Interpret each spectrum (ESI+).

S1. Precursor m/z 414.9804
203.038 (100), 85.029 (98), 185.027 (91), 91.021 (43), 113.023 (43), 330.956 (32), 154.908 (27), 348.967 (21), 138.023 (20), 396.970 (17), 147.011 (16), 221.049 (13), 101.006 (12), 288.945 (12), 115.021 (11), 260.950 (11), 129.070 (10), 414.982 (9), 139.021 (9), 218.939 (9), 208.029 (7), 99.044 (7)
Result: Precursor loses H2O to 396.970. By mass alone: 129.070 C10H9+, 113.023 C5H5O3+, 99.044 C5H7O2+, 85.029 C4H5O2+. Tentative formulas, best first: C17H13Cl2O6S+ (score 0.09, explains 86%). Observed at 271 s.

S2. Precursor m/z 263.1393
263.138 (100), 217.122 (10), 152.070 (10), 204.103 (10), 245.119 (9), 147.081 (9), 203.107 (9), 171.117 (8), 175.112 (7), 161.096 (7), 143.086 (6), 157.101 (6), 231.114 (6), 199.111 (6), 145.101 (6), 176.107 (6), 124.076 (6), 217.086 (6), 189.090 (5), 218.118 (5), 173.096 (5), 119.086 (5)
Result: Ion formula probably C14H19N2O3+. The call may need more than this one scan. Confidence 0.81. Observed at 278 s.
Fragment ions: 119.086 C9H11+ (loss of C5H8N2O3) | 124.076 C7H10NO+ (loss of C7H9NO2) | 143.086 C11H11+ (loss of C3H8N2O3) | 145.101 C11H13+ (loss of C3H6N2O3) | 147.081 C10H11O+ (loss of C4H8N2O2) | 152.070 C8H10NO2+ (loss of C6H9NO) | 157.101 C12H13+ (loss of C2H6N2O3) | 161.096 C11H13O+ (loss of C3H6N2O2) | 171.117 C13H15+ (loss of CH4N2O3) | 173.096 C12H13O+ (loss of C2H6N2O2) | 175.112 C12H15O+ (loss of C2H4N2O2) | 176.107 C11H14NO+ (loss of C3H5NO2) | 189.090 C12H13O2+ (loss of C2H6N2O) | 203.107 C13H15O2+ (loss of CH4N2O) | 204.103 C12H14NO2+ (loss of C2H5NO) | 217.086 C13H13O3+ (loss of CH6N2) | 218.118 C13H16NO2+ (loss of CH3NO) | 263.138 C14H19N2O3+ precursor

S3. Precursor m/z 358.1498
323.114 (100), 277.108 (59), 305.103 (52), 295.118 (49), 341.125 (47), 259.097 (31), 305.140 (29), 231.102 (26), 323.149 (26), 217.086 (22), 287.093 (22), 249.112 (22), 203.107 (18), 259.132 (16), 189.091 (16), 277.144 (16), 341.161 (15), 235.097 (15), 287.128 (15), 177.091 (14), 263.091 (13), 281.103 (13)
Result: Ion C16H24NO8+, likely [M+NH4]+ of C16H20O8; structure open. Confidence 0.96. Observed at 232 s.
Fragment ions: 177.091 C11H13O2+ (loss of C5H11NO6) | 189.091 C12H13O2+ (loss of C4H11NO6) | 203.107 C13H15O2+ (loss of C3H9NO6) | 217.086 C13H13O3+ (loss of C3H11NO5) | 231.102 C14H15O3+ (loss of C2H9NO5) | 235.097 C13H15O4+ (loss of C3H9NO4) | 249.112 C14H17O4+ (loss of C2H7NO4) | 259.097 C15H15O4+ (loss of CH9NO4) | 263.091 C14H15O5+ (loss of C2H9NO3) | 277.108 C15H17O5+ (loss of CH7NO3) | 281.103 C14H17O6+ (loss of C2H7NO2) | 295.118 C15H19O6+ (loss of CH5NO2) | 305.103 C16H17O6+ (loss of 2 H2O + NH3)

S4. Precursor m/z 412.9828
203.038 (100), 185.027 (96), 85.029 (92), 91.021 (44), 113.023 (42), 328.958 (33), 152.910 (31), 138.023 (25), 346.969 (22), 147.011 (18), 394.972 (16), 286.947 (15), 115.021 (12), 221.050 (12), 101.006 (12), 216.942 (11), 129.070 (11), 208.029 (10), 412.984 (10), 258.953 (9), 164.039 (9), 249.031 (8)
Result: Reads as metal adduct ion. Confidence 0.55. Observed at 271 s.

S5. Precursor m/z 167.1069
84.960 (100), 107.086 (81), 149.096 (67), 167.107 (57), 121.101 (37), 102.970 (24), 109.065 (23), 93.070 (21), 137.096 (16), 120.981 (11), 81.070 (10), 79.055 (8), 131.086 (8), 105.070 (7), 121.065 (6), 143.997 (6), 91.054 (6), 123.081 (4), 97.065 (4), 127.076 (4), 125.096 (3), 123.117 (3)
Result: Ion formula C10H15O2+; adduct and structure open. Confidence 1.00. Observed at 273 s.
Fragment ions: 79.055 C6H7+ (loss of C4H8O2) | 81.070 C6H9+ (loss of C4H6O2) | 91.054 C7H7+ (loss of C3H8O2) | 93.070 C7H9+ (loss of C3H6O2) | 105.070 C8H9+ (loss of C2H6O2) | 107.086 C8H11+ (loss of C2H4O2) | 109.065 C7H9O+ (loss of C3H6O) | 121.065 C8H9O+ (loss of C2H6O) | 121.101 C9H13+ (loss of CH2O2) | 131.086 C10H11+ (loss of 2 H2O) | 137.096 C9H13O+ (loss of CH2O) | 149.096 C10H13O+ (loss of H2O) | 167.107 C10H15O2+ precursor

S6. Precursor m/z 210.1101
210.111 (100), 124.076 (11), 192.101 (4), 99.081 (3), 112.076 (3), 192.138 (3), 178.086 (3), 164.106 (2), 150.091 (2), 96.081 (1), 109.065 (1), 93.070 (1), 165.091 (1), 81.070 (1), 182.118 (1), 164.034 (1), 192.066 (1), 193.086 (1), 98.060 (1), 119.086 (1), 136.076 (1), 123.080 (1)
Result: Ion formula probably C9H17NNaO3+. Confidence 0.52. Observed at 245 s.
Fragment ions: 81.070 C6H9+ (loss of C3H8NNaO3) | 93.070 C7H9+ (loss of C2H8NNaO3) | 96.081 C6H10N+ (loss of C3H7NaO3) | 98.060 C5H8NO+ (loss of C4H9NaO2) | 99.081 C6H11O+ (loss of C3H6NNaO2) | 109.065 C7H9O+ (loss of C2H8NNaO2) | 112.076 C6H10NO+ (loss of C3H7NaO2) | 119.086 C9H11+ (loss of H6NNaO3) | 124.076 C7H10NO+ (loss of C2H7NaO2) | 136.076 C8H10NO+ (loss of CH7NaO2) | 150.091 C9H12NO+ (loss of H5NaO2) | 210.111 C9H17NNaO3+ precursor

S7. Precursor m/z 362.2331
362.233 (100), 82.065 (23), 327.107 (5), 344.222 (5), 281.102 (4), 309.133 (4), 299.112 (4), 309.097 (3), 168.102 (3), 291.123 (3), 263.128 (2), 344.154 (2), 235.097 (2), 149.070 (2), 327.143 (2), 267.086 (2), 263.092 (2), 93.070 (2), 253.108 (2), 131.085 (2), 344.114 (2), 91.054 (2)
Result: Ion formula probably C21H32NO4+. Confidence 0.78. Observed at 235 s.
Fragment ions: 82.065 C5H8N+ | 91.054 C7H7+ | 93.070 C7H9+ | 131.085 C10H11+ | 168.102 C9H14NO2+ (loss of C12H18O2) | 235.097 C13H15O4+ (loss of C8H17N) | 263.128 C15H19O4+ (loss of C6H13N) | 344.222 C21H30NO3+ (loss of H2O) | 362.233 C21H32NO4+ precursor

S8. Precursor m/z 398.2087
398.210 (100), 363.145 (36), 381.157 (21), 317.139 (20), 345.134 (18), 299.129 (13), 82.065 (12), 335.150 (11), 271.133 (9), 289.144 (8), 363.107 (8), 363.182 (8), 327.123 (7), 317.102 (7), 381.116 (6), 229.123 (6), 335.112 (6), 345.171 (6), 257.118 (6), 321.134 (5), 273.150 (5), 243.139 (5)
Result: By mass alone: 82.065 C5H8N+. Observed at 285 s.

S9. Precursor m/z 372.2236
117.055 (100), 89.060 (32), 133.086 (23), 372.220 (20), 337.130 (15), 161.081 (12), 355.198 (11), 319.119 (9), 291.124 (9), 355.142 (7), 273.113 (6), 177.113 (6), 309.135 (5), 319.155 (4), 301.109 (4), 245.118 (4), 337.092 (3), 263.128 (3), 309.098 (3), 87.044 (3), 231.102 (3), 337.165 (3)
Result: [M+NH4]+ of C15H30O9; a weak lead is COC(=O)COCCOCCOCCOCCOCCOCCO or something close to it. Likely class: Carboxylic acids and derivatives. Confidence 0.52. Observed at 247 s.
Fragment ions: 89.060 C4H9O2+ | 117.055 C5H9O3+ | 133.086 C6H13O3+ | 161.081 C7H13O4+ | 177.113 C8H17O4+ (loss of C7H17NO5) | 372.220 C15H34NO9+ precursor
Ranked candidates for C15H30O9 [M+NH4]+: COC(=O)COCCOCCOCCOCCOCCOCCO: 17% | O=C(O)CCOCCOCCOCCOCCOCCOCCO: 4% | not listed: 79%

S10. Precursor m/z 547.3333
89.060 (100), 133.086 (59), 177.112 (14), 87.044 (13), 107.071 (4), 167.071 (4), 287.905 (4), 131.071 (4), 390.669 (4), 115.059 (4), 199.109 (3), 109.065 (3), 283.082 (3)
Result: Likely dodecaethylene glycol, OCCOCCOCCOCCOCCOCCOCCOCCOCCOCCOCCOCCO (C24H50O13, [M+H]+). Likely class: Organooxygen compounds. Confidence 0.84. Observed at 269 s.
Fragment ions: 87.044 C4H7O2+ | 89.060 C4H9O2+ from *CCOCCO | 107.071 C4H11O3+ from *OCCOCCO | 133.086 C6H13O3+ from *CCOCCOCCO | 167.071 C9H11O3+ | 177.112 C8H17O4+ from *CCOCCOCCOCCO
Ranked candidates for C24H50O13 [M+H]+: dodecaethylene glycol, OCCOCCOCCOCCOCCOCCOCCOCCOCCOCCOCCOCCO: 84% | not listed: 16%

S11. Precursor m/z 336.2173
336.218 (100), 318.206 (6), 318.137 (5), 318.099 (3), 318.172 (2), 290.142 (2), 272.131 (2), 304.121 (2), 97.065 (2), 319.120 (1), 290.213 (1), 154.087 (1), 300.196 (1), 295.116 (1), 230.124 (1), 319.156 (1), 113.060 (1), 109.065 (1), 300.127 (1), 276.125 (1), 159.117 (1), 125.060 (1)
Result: Precursor loses H2O to 318.206, 2 H2O to 300.196, CH2O2 to 290.213. By mass alone: 159.117 C12H15+, 154.087 C8H12NO2+, 125.060 C7H9O2+, 113.060 C6H9O2+, 109.065 C7H9O+, 97.065 C6H9O+. Observed at 268 s.

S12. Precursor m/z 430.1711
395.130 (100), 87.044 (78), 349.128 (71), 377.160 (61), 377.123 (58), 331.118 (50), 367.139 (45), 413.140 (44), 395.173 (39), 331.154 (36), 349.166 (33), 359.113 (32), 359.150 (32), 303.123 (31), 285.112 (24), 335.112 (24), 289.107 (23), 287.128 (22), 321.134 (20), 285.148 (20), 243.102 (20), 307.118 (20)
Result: Ion C19H28NO10+, likely [M+NH4]+ of C19H24O10; structure open. Confidence 0.95. Observed at 275 s.
Fragment ions: 87.044 C4H7O2+ | 285.112 C17H17O4+ (loss of C2H11NO6) | 285.148 C18H21O3+ (loss of CH7NO7) | 287.128 C17H19O4+ (loss of C2H9NO6) | 289.107 C16H17O5+ (loss of C3H11NO5) | 303.123 C17H19O5+ (loss of C2H9NO5) | 307.118 C16H19O6+ (loss of C3H9NO4) | 321.134 C17H21O6+ (loss of C2H7NO4) | 331.118 C18H19O6+ (loss of CH9NO4) | 335.112 C17H19O7+ (loss of C2H9NO3) | 349.128 C18H21O7+ (loss of CH7NO3) | 359.113 C19H19O7+ (loss of H9NO3) | 367.139 C18H23O8+ (loss of CH5NO2) | 377.123 C19H21O8+ (loss of 2 H2O + NH3)

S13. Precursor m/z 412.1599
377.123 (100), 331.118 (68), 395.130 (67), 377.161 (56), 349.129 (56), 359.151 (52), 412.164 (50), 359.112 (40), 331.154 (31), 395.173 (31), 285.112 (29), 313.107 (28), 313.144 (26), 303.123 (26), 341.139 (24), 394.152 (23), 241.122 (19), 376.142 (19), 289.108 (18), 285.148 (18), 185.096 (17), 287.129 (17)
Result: Precursor loses H2O + NH3 to 377.123. Observed at 251 s.

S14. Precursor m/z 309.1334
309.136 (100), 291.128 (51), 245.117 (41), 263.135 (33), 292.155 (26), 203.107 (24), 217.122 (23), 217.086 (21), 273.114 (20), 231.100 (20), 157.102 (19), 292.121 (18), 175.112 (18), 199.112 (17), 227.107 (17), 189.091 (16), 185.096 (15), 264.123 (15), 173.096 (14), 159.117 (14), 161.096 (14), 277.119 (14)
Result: Precursor loses CH2O2 + H2O to 245.117. By mass alone: 161.096 C11H13O+, 159.117 C12H15+, 157.102 C12H13+. Observed at 257 s.

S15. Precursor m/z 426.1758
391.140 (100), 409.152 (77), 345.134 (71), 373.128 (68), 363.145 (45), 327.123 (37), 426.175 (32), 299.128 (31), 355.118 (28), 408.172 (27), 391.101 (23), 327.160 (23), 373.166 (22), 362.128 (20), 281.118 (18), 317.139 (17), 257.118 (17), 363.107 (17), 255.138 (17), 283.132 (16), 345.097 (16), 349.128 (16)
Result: Ion C20H28NO9+, likely [M+NH4]+ of C20H24O9; structure open. Confidence 0.91. Observed at 253 s.
Fragment ions: 255.138 C17H19O2+ (loss of C3H9NO7) | 257.118 C16H17O3+ (loss of C4H11NO6) | 281.118 C18H17O3+ (loss of C2H11NO6) | 283.132 C18H19O3+ (loss of C2H9NO6) | 299.128 C18H19O4+ (loss of C2H9NO5) | 317.139 C18H21O5+ (loss of C2H7NO4) | 327.123 C19H19O5+ (loss of CH9NO4) | 345.097 C18H17O7+ (loss of C2H11NO2) | 345.134 C19H21O6+ (loss of CH7NO3) | 349.128 C18H21O7+ (loss of C2H7NO2) | 355.118 C20H19O6+ (loss of H9NO3) | 363.107 C18H19O8+ (loss of C2H9NO) | 363.145 C19H23O7+ (loss of CH5NO2) | 373.128 C20H21O7+ (loss of 2 H2O + NH3) | 426.175 C20H28NO9+ precursor

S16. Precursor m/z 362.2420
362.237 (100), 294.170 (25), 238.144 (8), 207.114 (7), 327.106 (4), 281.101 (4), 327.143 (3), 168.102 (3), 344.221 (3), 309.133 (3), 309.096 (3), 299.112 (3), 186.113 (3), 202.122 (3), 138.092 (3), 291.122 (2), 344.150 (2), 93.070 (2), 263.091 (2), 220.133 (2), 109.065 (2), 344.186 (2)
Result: By mass alone: 168.102 C9H14NO2+, 138.092 C8H12NO+, 109.065 C7H9O+, 93.070 C7H9+. Observed at 242 s.

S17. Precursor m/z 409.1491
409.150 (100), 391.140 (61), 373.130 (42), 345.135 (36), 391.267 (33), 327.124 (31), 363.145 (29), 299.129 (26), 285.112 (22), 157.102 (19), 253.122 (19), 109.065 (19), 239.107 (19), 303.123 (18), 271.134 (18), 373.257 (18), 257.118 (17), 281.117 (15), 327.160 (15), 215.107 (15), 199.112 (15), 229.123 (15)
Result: Likely Eurycomanone, C=C1C(O)C2(O)OCC34C(CC5C(C)=CC(=O)C(O)C5(C)C23)OC(=O)C(O)C14O or a close isomer (C20H24O9, [M+H]+). Confidence 0.80. Observed at 257 s.
Fragment ions: 109.065 C7H9O+ | 157.102 C12H13+ | 199.112 C14H15O+ | 215.107 C14H15O2+ (loss of C6H10O7) | 229.123 C15H17O2+ (loss of C5H8O7) | 239.107 C16H15O2+ (loss of C4H10O7) | 253.122 C17H17O2+ (loss of C3H8O7) | 257.118 C16H17O3+ (loss of C4H8O6) | 281.117 C18H17O3+ (loss of C2H8O6) | 285.112 C17H17O4+ (loss of C3H8O5) | 299.129 C18H19O4+ (loss of C2H6O5) | 303.123 C17H19O5+ (loss of C3H6O4) | 327.124 C19H19O5+ (loss of CH6O4) | 363.145 C19H23O7+ (loss of CH2O2) | 391.140 C20H23O8+ (loss of H2O) | 409.150 C20H25O9+ precursor
Ranked candidates for C20H24O9 [M+H]+: Eurycomanone, C=C1C(O)C2(O)OCC34C(CC5C(C)=CC(=O)C(O)C5(C)C23)OC(=O)C(O)C14O: 45% | CC1C(=O)OC2C(O)C34C5CC(C(C)(C)C)C36CC(=O)OC6OC4(C(=O)O5)C12O: 13% | CC1=CC(=O)C(O)C2(C)C1CC1OC(=O)C(O)C3(O)C(C)C4(O)C(=O)OCC13C42: 9% | CC1C(=O)OC2CC34C5OC(=O)C3(OC3OC(=O)C(O)C34C(C(C)(C)C)C5O)C21: 9% | not listed: 24%

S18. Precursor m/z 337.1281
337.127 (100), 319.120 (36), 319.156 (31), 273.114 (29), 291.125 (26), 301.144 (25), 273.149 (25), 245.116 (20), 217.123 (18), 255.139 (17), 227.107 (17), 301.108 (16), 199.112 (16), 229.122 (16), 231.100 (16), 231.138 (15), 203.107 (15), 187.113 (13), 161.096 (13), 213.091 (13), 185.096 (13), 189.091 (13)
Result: Ion formula C17H21O7+; adduct and structure open. Confidence 0.99. Observed at 276 s.
Fragment ions: 161.096 C11H13O+ (loss of C6H8O6) | 185.096 C13H13O+ (loss of C4H8O6) | 187.113 C13H15O+ (loss of C4H6O6) | 189.091 C12H13O2+ (loss of C5H8O5) | 199.112 C14H15O+ (loss of C3H6O6) | 203.107 C13H15O2+ (loss of C4H6O5) | 213.091 C14H13O2+ (loss of C3H8O5) | 217.123 C14H17O2+ (loss of C3H4O5) | 227.107 C15H15O2+ (loss of C2H6O5) | 229.122 C15H17O2+ (loss of C2H4O5) | 231.138 C15H19O2+ (loss of C2H2O5) | 301.108 C17H17O5+ (loss of 2 H2O) | 337.127 C17H21O7+ precursor

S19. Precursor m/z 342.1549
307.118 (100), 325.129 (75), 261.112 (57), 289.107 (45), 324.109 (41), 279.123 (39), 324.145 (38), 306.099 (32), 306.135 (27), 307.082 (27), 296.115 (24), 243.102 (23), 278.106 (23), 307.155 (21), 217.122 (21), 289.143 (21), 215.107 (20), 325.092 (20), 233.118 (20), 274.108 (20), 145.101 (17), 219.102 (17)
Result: Precursor loses NH3 to 325.129, H2O to 324.145, H2O + NH3 to 307.118. Tentative formulas, best first: C16H24NO7+ (score 0.92, explains 60%). Assuming C16H24NO7+: fragments: 325.129 C16H21O7+, 324.145 C16H22NO6+, 307.118 C16H19O6+, 289.107 C16H17O5+, 279.123 C15H19O5+, 274.108 C15H16NO4+, 261.112 C15H17O4+, 243.102 C15H15O3+, 233.118 C14H17O3+, 219.102 C13H15O3+, 217.122 C14H17O2+, 215.107 C14H15O2+, 145.101 C11H13+. Observed at 229 s.

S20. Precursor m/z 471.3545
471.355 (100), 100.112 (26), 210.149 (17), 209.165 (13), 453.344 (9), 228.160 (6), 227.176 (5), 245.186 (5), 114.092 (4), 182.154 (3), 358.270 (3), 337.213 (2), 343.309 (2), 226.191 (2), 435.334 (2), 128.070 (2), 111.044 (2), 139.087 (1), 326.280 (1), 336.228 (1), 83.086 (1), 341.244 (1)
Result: [M+H]+ of C24H46N4O5; a weak lead is NCCCCCCNC(=O)CCCCC(=O)NCCCCCCNC(=O)CCCCC(=O)O or something close to it. Confidence 0.52. Observed at 238 s.
Fragment ions: 83.086 C6H11+ | 100.112 C6H14N+ | 111.044 C6H7O2+ | 114.092 C6H12NO+ | 128.070 C6H10NO2+ | 139.087 C7H11N2O+ | 182.154 C11H20NO+ | 209.165 C12H21N2O+ | 210.149 C12H20NO2+ | 226.191 C12H24N3O+ | 227.176 C12H23N2O2+ | 228.160 C12H22NO3+ | 245.186 C12H25N2O3+ | 326.280 C18H36N3O2+ (loss of C6H11NO3) | 358.270 C18H36N3O4+ (loss of C6H11NO) | 435.334 C24H43N4O3+ (loss of 2 H2O) | 453.344 C24H45N4O4+ (loss of H2O) | 471.355 C24H47N4O5+ precursor
Ranked candidates for C24H46N4O5 [M+H]+: NCCCCCCNC(=O)CCCCC(=O)NCCCCCCNC(=O)CCCCC(=O)O: 40% | not listed: 60%

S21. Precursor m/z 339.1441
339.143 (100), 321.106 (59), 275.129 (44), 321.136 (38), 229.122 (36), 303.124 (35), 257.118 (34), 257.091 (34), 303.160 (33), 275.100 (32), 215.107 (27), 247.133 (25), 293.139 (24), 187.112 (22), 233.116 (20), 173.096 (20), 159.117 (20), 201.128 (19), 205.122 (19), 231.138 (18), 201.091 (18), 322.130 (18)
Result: Ion C17H23O7+, likely [M+H]+ of C17H22O7; structure open. Confidence 0.94. Observed at 267 s.
Fragment ions: 159.117 C12H15+ (loss of C5H8O7) | 173.096 C12H13O+ (loss of C5H10O6) | 187.112 C13H15O+ (loss of C4H8O6) | 201.091 C13H13O2+ (loss of C4H10O5) | 201.128 C14H17O+ (loss of C3H6O6) | 205.122 C13H17O2+ (loss of C4H6O5) | 215.107 C14H15O2+ (loss of C3H8O5) | 229.122 C15H17O2+ (loss of C2H6O5) | 231.138 C15H19O2+ (loss of C2H4O5) | 247.133 C15H19O3+ (loss of C2H4O4) | 257.118 C16H17O3+ (loss of CH6O4) | 275.129 C16H19O4+ (loss of CH2O2 + H2O) | 293.139 C16H21O5+ (loss of CH2O2) | 303.124 C17H19O5+ (loss of 2 H2O) | 339.143 C17H23O7+ precursor

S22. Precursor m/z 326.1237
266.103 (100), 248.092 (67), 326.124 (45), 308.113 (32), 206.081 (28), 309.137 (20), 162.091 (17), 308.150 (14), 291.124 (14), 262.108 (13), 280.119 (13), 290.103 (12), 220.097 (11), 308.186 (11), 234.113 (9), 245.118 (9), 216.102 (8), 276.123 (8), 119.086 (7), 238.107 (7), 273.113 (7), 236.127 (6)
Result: [M+H]+ of C15H19NO7; a weak lead is O=C(O)CCCC(NC(Cc1ccc(O)cc1)C(=O)O)C(=O)O or something close to it. Confidence 0.58. Observed at 235 s.
Fragment ions: 119.086 C9H11+ | 162.091 C10H12NO+ (loss of C5H8O6) | 206.081 C11H12NO3+ (loss of C4H8O4) | 216.102 C13H14NO2+ (loss of C2H6O5) | 220.097 C12H14NO3+ (loss of C3H6O4) | 234.113 C13H16NO3+ (loss of C2H4O4) | 236.127 C13H18NO3+ (loss of C2H2O4) | 238.107 C12H16NO4+ (loss of C3H4O3) | 248.092 C13H14NO4+ (loss of C2H6O3) | 262.108 C14H16NO4+ (loss of CH2O2 + H2O) | 266.103 C13H16NO5+ (loss of C2H4O2) | 280.119 C14H18NO5+ (loss of CH2O2) | 290.103 C15H16NO5+ (loss of 2 H2O) | 308.113 C15H18NO6+ (loss of H2O) | 326.124 C15H20NO7+ precursor
Ranked candidates for C15H19NO7 [M+H]+: O=C(O)CCCC(NC(Cc1ccc(O)cc1)C(=O)O)C(=O)O: 29% | CC(=O)OC(C)C(NC(Cc1ccc(O)cc1)C(=O)O)C(=O)O: 18% | not listed: 53%

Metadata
Source given for the study: environmental samples
Mass spectrometer: Q Exactive
Study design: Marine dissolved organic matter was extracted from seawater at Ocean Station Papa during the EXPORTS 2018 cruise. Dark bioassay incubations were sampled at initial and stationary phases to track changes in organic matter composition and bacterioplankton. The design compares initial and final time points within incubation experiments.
Time: initial
Setting: dark incubation experiment
Material: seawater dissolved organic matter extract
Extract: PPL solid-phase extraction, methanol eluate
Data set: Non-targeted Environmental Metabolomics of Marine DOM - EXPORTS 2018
